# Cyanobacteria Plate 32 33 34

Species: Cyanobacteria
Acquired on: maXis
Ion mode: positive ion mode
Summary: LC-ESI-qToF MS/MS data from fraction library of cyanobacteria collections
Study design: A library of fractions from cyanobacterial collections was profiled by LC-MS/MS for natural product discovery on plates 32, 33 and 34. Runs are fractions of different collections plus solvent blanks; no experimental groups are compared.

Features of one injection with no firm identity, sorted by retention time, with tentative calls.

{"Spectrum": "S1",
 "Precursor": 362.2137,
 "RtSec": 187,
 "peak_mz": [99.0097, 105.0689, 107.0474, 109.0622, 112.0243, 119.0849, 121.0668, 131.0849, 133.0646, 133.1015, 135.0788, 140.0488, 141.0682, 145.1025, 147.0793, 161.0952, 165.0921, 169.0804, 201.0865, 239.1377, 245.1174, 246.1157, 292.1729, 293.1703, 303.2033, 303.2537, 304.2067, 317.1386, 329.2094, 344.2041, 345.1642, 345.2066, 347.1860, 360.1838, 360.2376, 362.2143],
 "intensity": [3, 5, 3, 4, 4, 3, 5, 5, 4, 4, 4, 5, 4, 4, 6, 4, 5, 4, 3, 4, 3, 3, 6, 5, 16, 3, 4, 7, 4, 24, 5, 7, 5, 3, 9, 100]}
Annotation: Neutral losses: H2O to 344.2041. By mass alone: 133.1015 C10H13+, 131.0849 C10H11+, 119.0849 C9H11+. Formula: undetermined. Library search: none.

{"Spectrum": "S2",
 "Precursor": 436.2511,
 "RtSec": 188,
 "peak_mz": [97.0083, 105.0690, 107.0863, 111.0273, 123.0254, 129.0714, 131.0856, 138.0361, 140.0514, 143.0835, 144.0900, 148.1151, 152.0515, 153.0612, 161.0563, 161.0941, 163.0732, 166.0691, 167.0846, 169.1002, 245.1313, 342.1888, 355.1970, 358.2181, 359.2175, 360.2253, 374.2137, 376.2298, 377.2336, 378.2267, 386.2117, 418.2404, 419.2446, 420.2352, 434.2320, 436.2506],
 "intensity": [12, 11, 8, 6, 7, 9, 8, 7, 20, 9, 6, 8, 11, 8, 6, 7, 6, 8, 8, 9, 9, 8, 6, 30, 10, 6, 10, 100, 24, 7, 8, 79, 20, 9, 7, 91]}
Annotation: Neutral losses: H2O to 418.2404, C2H4O2 to 376.2298. By mass alone: 131.0856 C10H11+, 107.0863 C8H11+. Formula: undetermined. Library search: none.

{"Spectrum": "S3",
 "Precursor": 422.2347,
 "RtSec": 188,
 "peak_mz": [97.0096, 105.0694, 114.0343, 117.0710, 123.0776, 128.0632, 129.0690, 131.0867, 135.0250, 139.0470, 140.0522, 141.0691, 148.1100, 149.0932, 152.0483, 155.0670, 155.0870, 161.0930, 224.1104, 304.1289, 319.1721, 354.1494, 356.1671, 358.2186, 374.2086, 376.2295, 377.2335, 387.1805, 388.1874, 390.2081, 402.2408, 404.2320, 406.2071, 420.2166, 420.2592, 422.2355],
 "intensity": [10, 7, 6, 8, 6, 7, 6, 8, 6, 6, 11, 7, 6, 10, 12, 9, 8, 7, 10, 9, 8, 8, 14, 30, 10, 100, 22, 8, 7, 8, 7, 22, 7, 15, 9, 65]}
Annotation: Neutral losses: CH2O2 to 376.2295, CH2O2 + H2O to 358.2186. By mass alone: 141.0691 C11H9+, 105.0694 C8H9+. Formula: undetermined. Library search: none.

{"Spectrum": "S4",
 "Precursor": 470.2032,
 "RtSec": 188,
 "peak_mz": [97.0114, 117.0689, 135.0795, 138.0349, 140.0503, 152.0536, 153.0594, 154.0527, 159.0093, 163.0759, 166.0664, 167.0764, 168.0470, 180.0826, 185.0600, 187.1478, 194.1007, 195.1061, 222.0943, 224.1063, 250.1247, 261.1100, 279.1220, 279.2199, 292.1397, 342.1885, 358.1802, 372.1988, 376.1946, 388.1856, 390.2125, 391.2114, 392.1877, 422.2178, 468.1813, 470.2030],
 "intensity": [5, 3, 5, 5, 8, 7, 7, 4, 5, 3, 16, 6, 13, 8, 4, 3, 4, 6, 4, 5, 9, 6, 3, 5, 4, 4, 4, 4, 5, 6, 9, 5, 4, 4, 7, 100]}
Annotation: Formula: undetermined. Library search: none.

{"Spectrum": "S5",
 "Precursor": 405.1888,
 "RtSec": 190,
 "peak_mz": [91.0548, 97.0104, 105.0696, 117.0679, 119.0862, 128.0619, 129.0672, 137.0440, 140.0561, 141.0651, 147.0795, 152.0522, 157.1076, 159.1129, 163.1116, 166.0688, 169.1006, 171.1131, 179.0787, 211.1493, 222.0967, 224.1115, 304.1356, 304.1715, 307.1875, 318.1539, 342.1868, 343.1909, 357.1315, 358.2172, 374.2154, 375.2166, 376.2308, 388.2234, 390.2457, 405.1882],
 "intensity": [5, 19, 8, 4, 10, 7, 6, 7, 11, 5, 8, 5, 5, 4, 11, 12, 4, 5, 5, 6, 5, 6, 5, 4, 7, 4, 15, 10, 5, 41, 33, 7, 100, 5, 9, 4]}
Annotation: Tentative composition C20H30NaO7+. Much of the strong signal is not assigned to this ion.

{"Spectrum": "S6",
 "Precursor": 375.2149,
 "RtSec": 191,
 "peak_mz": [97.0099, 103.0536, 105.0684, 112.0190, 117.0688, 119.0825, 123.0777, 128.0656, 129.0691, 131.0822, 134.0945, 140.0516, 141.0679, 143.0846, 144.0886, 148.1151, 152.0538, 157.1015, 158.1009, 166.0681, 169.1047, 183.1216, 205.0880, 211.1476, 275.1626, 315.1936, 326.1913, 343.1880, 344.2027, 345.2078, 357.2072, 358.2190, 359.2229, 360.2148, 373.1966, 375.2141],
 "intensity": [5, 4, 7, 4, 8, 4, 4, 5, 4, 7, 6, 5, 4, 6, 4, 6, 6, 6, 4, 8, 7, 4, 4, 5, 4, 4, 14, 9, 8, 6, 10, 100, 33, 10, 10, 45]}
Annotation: Tentative composition C20H32NaO5+. Much of the strong signal is not assigned to this ion.

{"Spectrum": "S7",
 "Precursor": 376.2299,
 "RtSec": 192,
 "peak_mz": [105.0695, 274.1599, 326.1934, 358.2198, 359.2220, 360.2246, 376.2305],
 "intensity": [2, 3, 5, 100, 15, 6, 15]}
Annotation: Neutral losses: H2O to 358.2198. Ranked ion formulas (unconfirmed): C22H34NO2S+, score 0.31. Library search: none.

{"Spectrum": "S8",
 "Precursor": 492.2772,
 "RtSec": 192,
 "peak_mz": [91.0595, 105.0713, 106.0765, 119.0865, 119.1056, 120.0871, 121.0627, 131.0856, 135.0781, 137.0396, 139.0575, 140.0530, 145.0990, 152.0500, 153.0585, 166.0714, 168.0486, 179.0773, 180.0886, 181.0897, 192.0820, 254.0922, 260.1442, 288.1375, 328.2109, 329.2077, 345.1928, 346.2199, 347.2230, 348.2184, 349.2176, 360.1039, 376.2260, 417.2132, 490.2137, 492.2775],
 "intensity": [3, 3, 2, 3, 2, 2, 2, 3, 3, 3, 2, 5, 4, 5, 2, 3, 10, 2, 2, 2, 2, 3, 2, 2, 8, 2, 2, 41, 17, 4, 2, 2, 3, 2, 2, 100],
 "label": ["", "", "", "C9H11+", "C6H15O2+", "", "", "C10H11+", "", "", "C8H11S+", "C7H10NS+", "", "", "C5H13O3S+", "C5H12NO5+", "C8H10NOS+", "", "", "C7H17O3S+", "", "", "C19H18N+", "", "", "", "", "C21H32NOS+ loss of C6H10O4", "", "", "", "", "C25H30NO2+ loss of C2H12O3S", "", "", "C27H42NO5S+ precursor"]}
Annotation: Tentative composition C27H42NO5S+.

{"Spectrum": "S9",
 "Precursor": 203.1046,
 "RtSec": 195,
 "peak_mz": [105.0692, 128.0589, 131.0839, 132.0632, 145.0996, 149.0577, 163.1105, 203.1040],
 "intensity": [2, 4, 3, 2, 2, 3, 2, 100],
 "label": ["C8H9+ loss of C3H7NaO2", "", "", "", "", "C7H10NaO2+ loss of C4H6", "", "C11H16NaO2+ precursor"]}
Annotation: Tentative composition C11H16NaO2+.

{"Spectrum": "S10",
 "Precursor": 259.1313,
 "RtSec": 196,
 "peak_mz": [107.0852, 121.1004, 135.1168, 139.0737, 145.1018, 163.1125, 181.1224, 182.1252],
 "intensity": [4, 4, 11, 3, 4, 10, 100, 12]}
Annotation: By mass alone: 163.1125 C11H15O+, 135.1168 C10H15+. Formula: undetermined. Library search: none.

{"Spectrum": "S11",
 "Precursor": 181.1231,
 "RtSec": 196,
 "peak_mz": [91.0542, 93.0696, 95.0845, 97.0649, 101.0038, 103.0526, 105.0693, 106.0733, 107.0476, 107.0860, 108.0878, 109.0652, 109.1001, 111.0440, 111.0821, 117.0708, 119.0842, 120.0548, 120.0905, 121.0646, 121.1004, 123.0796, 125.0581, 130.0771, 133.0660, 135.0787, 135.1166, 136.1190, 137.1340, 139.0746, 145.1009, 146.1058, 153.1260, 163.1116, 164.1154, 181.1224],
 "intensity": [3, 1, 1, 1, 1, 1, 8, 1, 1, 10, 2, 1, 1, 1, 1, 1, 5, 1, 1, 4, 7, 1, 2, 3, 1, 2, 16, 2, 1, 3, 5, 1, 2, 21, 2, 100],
 "label": ["C7H7+ loss of C4H10O2", "C7H9+ loss of C4H8O2", "C7H11+ loss of C4H6O2", "C6H9O+ loss of C5H8O", "", "", "C8H9+ loss of C3H8O2", "", "", "C8H11+ loss of C3H6O2", "", "C7H9O+ loss of C4H8O", "C8H13+ loss of C3H4O2", "C6H7O2+ loss of C5H10", "", "C9H9+ loss of C2H8O2", "", "", "", "C8H9O+ loss of C3H8O", "C9H13+ loss of C2H4O2", "C8H11O+ loss of C3H6O", "", "C10H10+•", "", "", "C10H15+ loss of CH2O2", "", "", "C8H11O2+ loss of C3H6", "C11H13+ loss of 2 H2O", "", "", "C11H15O+ loss of H2O", "", "C11H17O2+ precursor"]}
Annotation: Likely Dihydroactinidiolide, CC1(C)CCCC2(C)OC(=O)C=C12 (C11H16O2, [M+H]+).
Possible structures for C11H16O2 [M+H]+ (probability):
- Dihydroactinidiolide, CC1(C)CCCC2(C)OC(=O)C=C12, p=0.74
- 3,6,6-trimethyl-4,5,7,7a-tetrahydro-1-benzofuran-2-one, CC1=C2CCC(C)(C)CC2OC1=O, p=0.06
- 3,4-dimethyl-1-oxaspiro[4.5]dec-3-en-2-one, CC1=C(C)C2(CCCCC2)OC1=O, p=0.05
- something else, p=0.15

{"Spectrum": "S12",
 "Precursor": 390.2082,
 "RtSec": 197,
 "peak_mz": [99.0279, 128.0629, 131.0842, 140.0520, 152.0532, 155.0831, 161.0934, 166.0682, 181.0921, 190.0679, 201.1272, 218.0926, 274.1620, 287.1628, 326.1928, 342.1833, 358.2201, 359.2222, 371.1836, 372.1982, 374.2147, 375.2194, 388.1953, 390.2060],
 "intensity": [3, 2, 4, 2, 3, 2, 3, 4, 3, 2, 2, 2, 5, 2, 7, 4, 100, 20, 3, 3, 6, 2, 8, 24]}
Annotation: Tentative composition C22H32NO3S+. Another ion of the same compound would help confirm this.

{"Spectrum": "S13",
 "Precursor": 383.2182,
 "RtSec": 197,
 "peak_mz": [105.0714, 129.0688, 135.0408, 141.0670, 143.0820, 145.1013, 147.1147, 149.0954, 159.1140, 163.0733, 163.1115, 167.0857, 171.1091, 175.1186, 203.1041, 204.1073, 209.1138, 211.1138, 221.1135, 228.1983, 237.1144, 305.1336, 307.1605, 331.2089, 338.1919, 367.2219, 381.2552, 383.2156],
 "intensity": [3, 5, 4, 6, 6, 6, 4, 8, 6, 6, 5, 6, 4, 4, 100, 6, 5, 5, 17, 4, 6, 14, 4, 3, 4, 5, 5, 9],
 "label": ["", "C10H9+", "", "", "", "C11H13+", "", "C10H13O+", "", "C8H12NaO2+", "C11H15O+", "C13H11+", "", "", "C11H16NaO2+ loss of C11H16O2", "", "C10H18NaO3+ loss of C12H14O", "", "C11H18NaO3+ loss of C11H14O", "", "", "", "", "", "", "", "", "C22H32NaO4+ precursor"]}
Annotation: Ion formula C22H32NaO4+; adduct and structure open. A better scan would help confirm this.

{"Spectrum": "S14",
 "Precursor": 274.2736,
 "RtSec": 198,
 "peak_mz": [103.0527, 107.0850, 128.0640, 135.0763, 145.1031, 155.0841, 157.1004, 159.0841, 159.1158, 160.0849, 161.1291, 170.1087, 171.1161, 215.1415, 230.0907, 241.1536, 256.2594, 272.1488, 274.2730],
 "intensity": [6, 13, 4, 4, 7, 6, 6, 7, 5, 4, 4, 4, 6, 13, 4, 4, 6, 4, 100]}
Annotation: Ion formula C16H36NO2+; adduct and structure open. A better scan would help confirm this.

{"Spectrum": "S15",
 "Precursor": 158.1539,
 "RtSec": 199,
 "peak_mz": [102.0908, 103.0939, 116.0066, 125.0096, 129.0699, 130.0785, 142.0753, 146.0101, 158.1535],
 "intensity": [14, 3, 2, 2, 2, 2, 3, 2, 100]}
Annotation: Ion formula C9H20NO+; adduct and structure open. A better scan would help confirm this.

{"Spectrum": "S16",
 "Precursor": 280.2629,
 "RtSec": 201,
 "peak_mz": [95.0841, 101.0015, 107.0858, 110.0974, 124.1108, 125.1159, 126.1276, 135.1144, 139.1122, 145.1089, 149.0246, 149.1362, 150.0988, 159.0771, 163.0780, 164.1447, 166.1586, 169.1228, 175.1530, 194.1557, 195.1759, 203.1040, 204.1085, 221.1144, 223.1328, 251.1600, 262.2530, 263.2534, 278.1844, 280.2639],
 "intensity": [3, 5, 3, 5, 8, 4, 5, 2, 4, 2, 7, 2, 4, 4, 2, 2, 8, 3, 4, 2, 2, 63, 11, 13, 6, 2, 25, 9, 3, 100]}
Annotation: Tentative composition C18H34NO+.
